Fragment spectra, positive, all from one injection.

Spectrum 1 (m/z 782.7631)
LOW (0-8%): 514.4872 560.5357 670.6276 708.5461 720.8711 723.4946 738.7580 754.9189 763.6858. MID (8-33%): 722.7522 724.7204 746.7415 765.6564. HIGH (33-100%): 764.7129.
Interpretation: Best ion formula, uncertain: C49H100NO5+. Eluted at 28.6 min.

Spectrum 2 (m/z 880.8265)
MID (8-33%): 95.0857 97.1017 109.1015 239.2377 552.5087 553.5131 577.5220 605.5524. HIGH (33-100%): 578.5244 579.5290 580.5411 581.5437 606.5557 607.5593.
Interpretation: Ion formula C55H108NO6+; adduct and structure open. What was isolated is the M+2 isotope of that ion. Eluted at 28.6 min.

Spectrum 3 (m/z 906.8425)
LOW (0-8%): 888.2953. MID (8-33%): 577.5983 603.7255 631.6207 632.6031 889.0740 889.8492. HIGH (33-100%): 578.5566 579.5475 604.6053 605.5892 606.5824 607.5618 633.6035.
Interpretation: Best ion formula, uncertain: C57H110NO6+. What was isolated is the M+2 isotope of that ion. Eluted at 28.6 min.

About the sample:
Source: Homo sapiens
MS platform: LTQ Orbitrap Velos
Sample metadata: treatment: mock infection; strain: HEK293T-ACE2; material: cells; time: 24 h
Data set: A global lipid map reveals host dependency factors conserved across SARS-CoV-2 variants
